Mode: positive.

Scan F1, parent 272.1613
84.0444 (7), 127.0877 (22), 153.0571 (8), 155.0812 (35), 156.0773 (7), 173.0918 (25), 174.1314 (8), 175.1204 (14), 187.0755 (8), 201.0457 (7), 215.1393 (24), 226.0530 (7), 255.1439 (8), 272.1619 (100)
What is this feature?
Ion C12H22N3O4+, likely [M+H]+ of C12H21N3O4; structure open. This scan alone may not settle the call. It comes off at 1.2 min.
Peak assignments: 84.0444 C4H6NO+; 127.0877 C6H11N2O+; 155.0812 C7H11N2O2+; 156.0773 C6H10N3O2+; 173.0918 C7H13N2O3+ (C5H9NO lost); 215.1393 C10H19N2O3+ (C2H3NO lost); 272.1619 C12H22N3O4+ precursor

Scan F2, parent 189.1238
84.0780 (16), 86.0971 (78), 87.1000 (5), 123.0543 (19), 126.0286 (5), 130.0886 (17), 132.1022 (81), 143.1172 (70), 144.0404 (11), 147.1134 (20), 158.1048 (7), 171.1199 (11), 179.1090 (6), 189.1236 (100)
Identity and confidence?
Likely Gly-Leu, CC(C)CC(NC(=O)CN)C(=O)O or a close isomer (C8H16N2O3, [M+H]+). Likely class: Carboxylic acids and derivatives. It comes off at 1.2 min.
Peak assignments: 86.0971 C5H12N+; 123.0543 C6H7N2O+ (C2H10O2 lost); 132.1022 C6H14NO2+ (C2H3NO lost); 143.1172 C7H15N2O+ (CH2O2 lost); 147.1134 C6H15N2O2+ (C2H2O lost); 189.1236 C8H17N2O3+ precursor
Ranked candidates for C8H16N2O3 [M+H]+: Gly-Leu, CC(C)CC(NC(=O)CN)C(=O)O, p=37%; Gly-Ile, CCC(C)C(NC(=O)CN)C(=O)O, p=4%; other, p=59%

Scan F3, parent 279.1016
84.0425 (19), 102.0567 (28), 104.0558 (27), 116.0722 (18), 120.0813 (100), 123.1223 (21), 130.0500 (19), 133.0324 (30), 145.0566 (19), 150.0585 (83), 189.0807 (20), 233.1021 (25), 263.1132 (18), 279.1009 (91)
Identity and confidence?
Tentatively gamma-Glutamylmethionine, CSCCC(NC(=O)CCC(N)C(=O)O)C(=O)O or a related isomer (C10H18N2O5S, [M+H]+). It comes off at 1.2 min.
Peak assignments: 116.0722 C5H10NO2+; 120.0813 C8H10N+; 130.0500 C5H8NO3+; 133.0324 C5H9O2S+; 150.0585 C5H12NO2S+; 279.1009 C10H19N2O5S+ precursor
Ranked candidates for C10H18N2O5S [M+H]+: gamma-Glutamylmethionine, CSCCC(NC(=O)CCC(N)C(=O)O)C(=O)O, p=43%; other, p=57%

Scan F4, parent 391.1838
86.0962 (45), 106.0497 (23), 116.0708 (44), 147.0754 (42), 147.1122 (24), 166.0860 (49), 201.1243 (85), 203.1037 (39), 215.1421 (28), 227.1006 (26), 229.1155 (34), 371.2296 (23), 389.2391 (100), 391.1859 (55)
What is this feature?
Fragments with one fitting formula: 116.0708 C5H10NO2+, 106.0497 C3H8NO3+, 86.0962 C5H12N+. It comes off at 1.2 min.

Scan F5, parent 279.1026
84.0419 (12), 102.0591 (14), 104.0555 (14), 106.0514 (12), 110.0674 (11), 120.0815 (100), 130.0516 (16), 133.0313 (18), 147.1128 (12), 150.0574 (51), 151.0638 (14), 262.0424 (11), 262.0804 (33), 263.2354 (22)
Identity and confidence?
[M+H]+ of C10H18N2O5S; best candidate, uncertain: gamma-Glutamylmethionine, CSCCC(NC(=O)CCC(N)C(=O)O)C(=O)O. Likely class: Carboxylic acids and derivatives. This scan alone may not settle the call. It comes off at 1.2 min.
Peak assignments: 106.0514 C3H8NO3+; 120.0815 C8H10N+; 133.0313 C5H9O2S+; 147.1128 C6H15N2O2+; 150.0574 C5H12NO2S+
Ranked candidates for C10H18N2O5S [M+H]+: gamma-Glutamylmethionine, CSCCC(NC(=O)CCC(N)C(=O)O)C(=O)O, p=52%; other, p=48%

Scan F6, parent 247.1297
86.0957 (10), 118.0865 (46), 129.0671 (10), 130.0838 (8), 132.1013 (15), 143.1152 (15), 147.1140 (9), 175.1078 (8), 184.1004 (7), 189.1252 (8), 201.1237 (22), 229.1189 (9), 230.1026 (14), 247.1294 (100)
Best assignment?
Ion C10H19N2O5+, likely [M+H]+ of C10H18N2O5; structure open. Likely class: Carboxylic acids and derivatives. It comes off at 1.2 min.
Peak assignments: 86.0957 C5H12N+; 118.0865 C5H12NO2+; 129.0671 C5H9N2O2+; 132.1013 C6H14NO2+; 147.1140 C6H15N2O2+; 175.1078 C7H15N2O3+ (C3H4O2 lost); 189.1252 C8H17N2O3+ (C2H2O2 lost); 201.1237 C9H17N2O3+ (CH2O2 lost); 229.1189 C10H17N2O4+ (H2O lost); 230.1026 C10H16NO5+ (NH3 lost); 247.1294 C10H19N2O5+ precursor
Ranked candidates for C10H18N2O5 [M+H]+: gamma-glutamylvaline, CC(C)C(NC(=O)CCC(N)C(=O)O)C(=O)O, p=38%; 2-amino-5-[[(1S)-1-carboxybutyl]amino]-5-oxopentanoic acid, CCCC(NC(=O)CCC(N)C(=O)O)C(=O)O, p=13%; other, p=49%

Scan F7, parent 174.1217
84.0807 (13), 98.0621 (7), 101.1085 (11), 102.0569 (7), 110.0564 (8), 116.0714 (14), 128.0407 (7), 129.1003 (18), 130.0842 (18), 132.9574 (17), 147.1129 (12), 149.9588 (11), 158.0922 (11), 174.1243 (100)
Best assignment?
Precursor loses CH3NO to 129.1003. Fragments with one fitting formula: 84.0807 C5H10N+. It comes off at 1.2 min.

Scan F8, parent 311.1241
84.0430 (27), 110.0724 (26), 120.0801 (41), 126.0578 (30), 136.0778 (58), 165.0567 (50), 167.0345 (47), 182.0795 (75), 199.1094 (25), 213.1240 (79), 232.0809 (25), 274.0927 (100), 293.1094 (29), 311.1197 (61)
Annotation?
Tentatively Glutamyltyrosine, NC(CCC(=O)NC(Cc1ccc(O)cc1)C(=O)O)C(=O)O or a related isomer (C14H18N2O6, [M+H]+). It comes off at 1.2 min.
Peak assignments: 84.0430 C4H6NO+; 120.0801 C8H10N+; 167.0345 C8H7O4+; 182.0795 C9H12NO3+; 199.1094 C9H15N2O3+; 213.1240 C10H17N2O3+ (C4H2O3 lost); 232.0809 C9H14NO6+ (C5H5N lost)
Ranked candidates for C14H18N2O6 [M+H]+: Glutamyltyrosine, NC(CCC(=O)NC(Cc1ccc(O)cc1)C(=O)O)C(=O)O, p=21%; alpha-Glutamyl-Tyrosine, NC(CCC(=O)O)C(=O)NC(Cc1ccc(O)cc1)C(=O)O, p=7%; other, p=72%

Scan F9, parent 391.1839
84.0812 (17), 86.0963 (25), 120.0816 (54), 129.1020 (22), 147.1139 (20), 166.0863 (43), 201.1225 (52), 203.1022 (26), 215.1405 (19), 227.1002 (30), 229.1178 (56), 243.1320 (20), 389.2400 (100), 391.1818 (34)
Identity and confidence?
Fragments with one fitting formula: 86.0963 C5H12N+, 84.0812 C5H10N+. It comes off at 1.2 min.

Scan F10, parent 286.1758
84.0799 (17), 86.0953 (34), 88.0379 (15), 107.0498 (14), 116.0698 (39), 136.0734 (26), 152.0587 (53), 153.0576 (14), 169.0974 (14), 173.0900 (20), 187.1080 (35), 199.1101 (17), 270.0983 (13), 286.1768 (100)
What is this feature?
Fragments with one fitting formula: 116.0698 C5H10NO2+, 88.0379 C3H6NO2+, 86.0953 C5H12N+, 84.0799 C5H10N+. It comes off at 1.3 min.

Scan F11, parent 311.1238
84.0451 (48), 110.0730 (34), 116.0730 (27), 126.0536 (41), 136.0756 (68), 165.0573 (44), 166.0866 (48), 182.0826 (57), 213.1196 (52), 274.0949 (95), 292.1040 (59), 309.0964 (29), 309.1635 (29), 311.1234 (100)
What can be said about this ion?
Tentatively Glutamyltyrosine, NC(CCC(=O)NC(Cc1ccc(O)cc1)C(=O)O)C(=O)O or a related isomer (C14H18N2O6, [M+H]+). This scan alone may not settle the call. It comes off at 1.3 min.
Peak assignments: 84.0451 C4H6NO+; 126.0536 C6H8NO2+; 136.0756 C8H10NO+; 166.0866 C9H12NO2+; 182.0826 C9H12NO3+; 311.1234 C14H19N2O6+ precursor
Ranked candidates for C14H18N2O6 [M+H]+: Glutamyltyrosine, NC(CCC(=O)NC(Cc1ccc(O)cc1)C(=O)O)C(=O)O, p=21%; alpha-Glutamyl-Tyrosine, NC(CCC(=O)O)C(=O)NC(Cc1ccc(O)cc1)C(=O)O, p=12%; other, p=67%

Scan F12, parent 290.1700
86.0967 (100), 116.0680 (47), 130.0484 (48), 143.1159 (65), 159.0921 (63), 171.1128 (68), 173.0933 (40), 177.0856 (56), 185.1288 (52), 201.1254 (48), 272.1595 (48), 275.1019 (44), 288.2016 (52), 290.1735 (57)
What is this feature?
Ion formula probably C12H24N3O5+. This scan alone may not settle the call. It comes off at 1.3 min.
Peak assignments: 86.0967 C5H12N+; 130.0484 C5H8NO3+; 159.0921 C10H11N2+; 171.1128 C8H15N2O2+; 173.0933 C7H13N2O3+; 177.0856 C6H13N2O4+; 185.1288 C9H17N2O2+; 272.1595 C12H22N3O4+ (H2O lost); 290.1735 C12H24N3O5+ precursor

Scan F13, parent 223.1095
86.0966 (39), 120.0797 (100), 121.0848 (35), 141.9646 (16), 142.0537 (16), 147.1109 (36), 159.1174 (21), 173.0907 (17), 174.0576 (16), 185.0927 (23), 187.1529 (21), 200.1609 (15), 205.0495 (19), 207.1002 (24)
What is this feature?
Ion formula probably C11H15N2O3+. It comes off at 1.3 min.

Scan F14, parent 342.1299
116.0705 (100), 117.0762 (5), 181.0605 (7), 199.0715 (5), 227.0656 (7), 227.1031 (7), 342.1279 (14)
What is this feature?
Ion formula probably C14H20N3O7+. It comes off at 1.3 min.
Peak assignments: 116.0705 C5H10NO2+; 181.0605 C8H9N2O3+; 199.0715 C8H11N2O4+; 227.0656 C9H11N2O5+; 227.1031 C10H15N2O4+; 342.1279 C14H20N3O7+ precursor
Ranked candidates: Glu-Asp-Pro, NC(CCC(=O)O)C(=O)NC(CC(=O)O)C(=O)N1CCCC1C(=O)O as [M+H-H2O]+, p=9%; O=C(O)CC(NC(=O)C1CCC(=O)N1)C(=O)N1CCCC1C(=O)O as [M+H]+ (in silico), p=3%; other, p=88%

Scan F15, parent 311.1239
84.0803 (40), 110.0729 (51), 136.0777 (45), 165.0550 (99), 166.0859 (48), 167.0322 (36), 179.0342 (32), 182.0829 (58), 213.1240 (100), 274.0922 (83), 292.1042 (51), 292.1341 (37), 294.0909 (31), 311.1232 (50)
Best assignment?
Likely Glutamyltyrosine, NC(CCC(=O)NC(Cc1ccc(O)cc1)C(=O)O)C(=O)O or a close isomer (C14H18N2O6, [M+H]+). It comes off at 1.3 min.
Peak assignments: 84.0803 C5H10N+; 165.0550 C9H9O3+; 166.0859 C9H12NO2+; 167.0322 C8H7O4+; 179.0342 C9H7O4+; 213.1240 C10H17N2O3+ (C4H2O3 lost); 311.1232 C14H19N2O6+ precursor
Ranked candidates for C14H18N2O6 [M+H]+: Glutamyltyrosine, NC(CCC(=O)NC(Cc1ccc(O)cc1)C(=O)O)C(=O)O, p=43%; alpha-Glutamyl-Tyrosine, NC(CCC(=O)O)C(=O)NC(Cc1ccc(O)cc1)C(=O)O, p=17%; tyrosylglutamic acid, NC(Cc1ccc(O)cc1)C(=O)NC(CCC(=O)O)C(=O)O, p=6%; other, p=34%

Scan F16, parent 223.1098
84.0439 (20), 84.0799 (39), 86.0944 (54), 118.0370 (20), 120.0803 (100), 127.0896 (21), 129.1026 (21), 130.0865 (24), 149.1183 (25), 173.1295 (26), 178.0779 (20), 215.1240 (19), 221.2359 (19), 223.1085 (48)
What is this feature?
Fragments with one fitting formula: 84.0799 C5H10N+. It comes off at 1.3 min.

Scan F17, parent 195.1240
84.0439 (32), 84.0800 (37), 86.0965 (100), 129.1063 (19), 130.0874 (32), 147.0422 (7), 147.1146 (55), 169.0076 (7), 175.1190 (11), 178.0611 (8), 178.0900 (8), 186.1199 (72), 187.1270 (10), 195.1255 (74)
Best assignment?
Precursor loses HF to 175.1190. Fragments with one fitting formula: 86.0965 C5H12N+, 84.0800 C5H10N+. It comes off at 1.3 min.

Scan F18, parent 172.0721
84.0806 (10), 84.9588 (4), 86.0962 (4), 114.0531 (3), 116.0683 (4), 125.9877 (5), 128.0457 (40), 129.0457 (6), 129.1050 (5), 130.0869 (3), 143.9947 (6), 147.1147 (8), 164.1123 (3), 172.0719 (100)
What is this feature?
[M+H]+ of C6H9N3O3; best candidate, uncertain: Metronidazole, Cc1ncc([N+](=O)[O-])n1CCO. Likely class: Azoles. It comes off at 1.3 min.
Peak assignments: 84.0806 C5H10N+ (CN2O3 lost); 128.0457 C4H6N3O2+ (C2H4O lost); 172.0719 C6H10N3O3+ precursor
Ranked candidates for C6H9N3O3 [M+H]+: Metronidazole, Cc1ncc([N+](=O)[O-])n1CCO, p=61%; 2-(2-methyl-4-nitroimidazol-1-yl)ethanol, Cc1nc([N+](=O)[O-])cn1CCO, p=8%; other, p=31%

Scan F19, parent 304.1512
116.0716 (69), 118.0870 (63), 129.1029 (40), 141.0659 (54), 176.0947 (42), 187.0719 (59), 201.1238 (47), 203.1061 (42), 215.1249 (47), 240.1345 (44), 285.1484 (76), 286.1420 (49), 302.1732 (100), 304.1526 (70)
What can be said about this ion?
Ion formula probably C12H22N3O6+. This scan alone may not settle the call. It comes off at 1.3 min.
Peak assignments: 116.0716 C5H10NO2+; 118.0870 C5H12NO2+; 129.1029 C6H13N2O+; 141.0659 C6H9N2O2+; 187.0719 C7H11N2O4+; 201.1238 C9H17N2O3+; 240.1345 C11H18N3O3+ (CH2O2 + H2O lost); 286.1420 C12H20N3O5+ (H2O lost); 304.1526 C12H22N3O6+ precursor

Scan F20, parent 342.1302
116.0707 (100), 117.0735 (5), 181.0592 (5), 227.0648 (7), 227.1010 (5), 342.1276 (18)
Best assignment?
Ion formula probably C14H20N3O7+. It comes off at 1.3 min.
Peak assignments: 116.0707 C5H10NO2+; 181.0592 C8H9N2O3+; 227.0648 C9H11N2O5+; 227.1010 C10H15N2O4+; 342.1276 C14H20N3O7+ precursor
Ranked candidates: Glu-Asp-Pro, NC(CCC(=O)O)C(=O)NC(CC(=O)O)C(=O)N1CCCC1C(=O)O as [M+H-H2O]+, p=9%; O=C(O)CC(NC(=O)C1CCC(=O)N1)C(=O)N1CCCC1C(=O)O as [M+H]+ (in silico), p=3%; other, p=88%

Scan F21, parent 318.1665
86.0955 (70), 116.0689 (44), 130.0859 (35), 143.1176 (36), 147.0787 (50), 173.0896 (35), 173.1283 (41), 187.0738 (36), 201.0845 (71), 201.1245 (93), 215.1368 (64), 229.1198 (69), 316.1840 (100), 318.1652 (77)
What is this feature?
Ion C13H24N3O6+, likely [M+H]+ of C13H23N3O6; structure open. This scan alone may not settle the call. It comes off at 1.3 min.
Peak assignments: 86.0955 C5H12N+; 116.0689 C5H10NO2+; 130.0859 C6H12NO2+; 143.1176 C7H15N2O+; 173.1283 C8H17N2O2+; 201.1245 C9H17N2O3+; 215.1368 C10H19N2O3+; 229.1198 C10H17N2O4+ (C3H7NO2 lost); 318.1652 C13H24N3O6+ precursor

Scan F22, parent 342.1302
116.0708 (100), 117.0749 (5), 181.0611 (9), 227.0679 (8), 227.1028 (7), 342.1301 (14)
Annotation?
Ion formula probably C14H20N3O7+. It comes off at 1.4 min.
Peak assignments: 116.0708 C5H10NO2+; 181.0611 C8H9N2O3+; 227.0679 C9H11N2O5+; 227.1028 C10H15N2O4+; 342.1301 C14H20N3O7+ precursor
Ranked candidates: Glu-Asp-Pro, NC(CCC(=O)O)C(=O)NC(CC(=O)O)C(=O)N1CCCC1C(=O)O as [M+H-H2O]+, p=9%; O=C(O)CC(NC(=O)C1CCC(=O)N1)C(=O)N1CCCC1C(=O)O as [M+H]+ (in silico), p=3%; other, p=88%

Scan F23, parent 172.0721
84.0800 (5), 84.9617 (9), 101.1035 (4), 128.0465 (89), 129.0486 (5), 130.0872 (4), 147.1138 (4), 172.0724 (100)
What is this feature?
Ion formula probably C6H10N3O3+. This scan alone may not settle the call. It comes off at 1.4 min.

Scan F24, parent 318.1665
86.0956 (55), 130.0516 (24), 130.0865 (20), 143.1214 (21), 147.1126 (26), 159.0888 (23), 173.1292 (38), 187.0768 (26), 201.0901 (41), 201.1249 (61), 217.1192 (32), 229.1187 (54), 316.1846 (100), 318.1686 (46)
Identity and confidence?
Ion C13H24N3O6+, likely [M+H]+ of C13H23N3O6; structure open. This scan alone may not settle the call. It comes off at 1.4 min.
Peak assignments: 86.0956 C5H12N+; 130.0865 C6H12NO2+; 147.1126 C6H15N2O2+; 173.1292 C8H17N2O2+; 187.0768 C12H11O2+; 201.1249 C9H17N2O3+; 217.1192 C9H17N2O4+; 229.1187 C10H17N2O4+ (C3H7NO2 lost); 318.1686 C13H24N3O6+ precursor

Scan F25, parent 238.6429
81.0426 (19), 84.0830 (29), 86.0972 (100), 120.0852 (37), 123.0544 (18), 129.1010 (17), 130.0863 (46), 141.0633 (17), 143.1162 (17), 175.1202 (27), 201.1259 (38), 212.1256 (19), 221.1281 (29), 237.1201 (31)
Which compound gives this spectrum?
Not annotated. It comes off at 1.4 min.

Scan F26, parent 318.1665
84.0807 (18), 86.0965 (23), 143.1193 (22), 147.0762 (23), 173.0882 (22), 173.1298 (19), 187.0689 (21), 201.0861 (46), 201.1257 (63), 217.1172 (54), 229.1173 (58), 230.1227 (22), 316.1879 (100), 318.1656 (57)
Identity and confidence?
Ion C13H24N3O6+, likely [M+H]+ of C13H23N3O6; structure open. This scan alone may not settle the call. It comes off at 1.4 min.
Peak assignments: 84.0807 C5H10N+; 86.0965 C5H12N+; 143.1193 C7H15N2O+; 147.0762 C5H11N2O3+; 173.1298 C8H17N2O2+; 201.0861 C8H13N2O4+; 217.1172 C9H17N2O4+; 229.1173 C10H17N2O4+ (C3H7NO2 lost); 318.1656 C13H24N3O6+ precursor

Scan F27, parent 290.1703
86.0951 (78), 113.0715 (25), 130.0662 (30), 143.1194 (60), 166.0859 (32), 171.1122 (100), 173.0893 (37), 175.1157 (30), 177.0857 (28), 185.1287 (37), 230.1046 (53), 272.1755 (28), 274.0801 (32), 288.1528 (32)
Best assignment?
Fragments with one fitting formula: 143.1194 C7H15N2O+, 113.0715 C5H9N2O+, 86.0951 C5H12N+. Formula candidates: C12H24N3O5+, score 0.11. It comes off at 1.4 min.

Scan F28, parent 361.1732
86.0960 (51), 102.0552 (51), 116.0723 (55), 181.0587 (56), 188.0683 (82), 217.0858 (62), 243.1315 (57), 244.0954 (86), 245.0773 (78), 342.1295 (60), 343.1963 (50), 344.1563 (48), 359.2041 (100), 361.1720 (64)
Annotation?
Fragments with one fitting formula: 116.0723 C5H10NO2+, 102.0552 C4H8NO2+, 86.0960 C5H12N+. It comes off at 1.4 min.

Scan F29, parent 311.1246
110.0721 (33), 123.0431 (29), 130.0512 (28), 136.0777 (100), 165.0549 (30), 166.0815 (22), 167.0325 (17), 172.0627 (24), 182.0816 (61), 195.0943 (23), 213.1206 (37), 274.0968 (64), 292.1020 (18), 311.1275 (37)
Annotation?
Ion formula probably C14H19N2O6+. It comes off at 1.4 min.
Peak assignments: 123.0431 C7H7O2+; 130.0512 C5H8NO3+; 165.0549 C9H9O3+; 167.0325 C8H7O4+; 182.0816 C9H12NO3+

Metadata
Species: Mus musculus
Acquired on: maXis
Study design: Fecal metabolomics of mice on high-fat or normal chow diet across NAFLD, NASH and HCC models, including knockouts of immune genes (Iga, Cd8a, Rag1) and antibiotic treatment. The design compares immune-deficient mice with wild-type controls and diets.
Strain: C57Bl/6
Genotype: Cd8a knockout
Antibiotics: ampicillin, vancomycin, neomycin, metronidazole
Health: NASH, obesity, HCC,CD8KO, ABX
Extract: ethanol-water (9:1)
Material: feces
Method: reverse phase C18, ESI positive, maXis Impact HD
Time: 11 months
Treatment: high-fat diet
Project: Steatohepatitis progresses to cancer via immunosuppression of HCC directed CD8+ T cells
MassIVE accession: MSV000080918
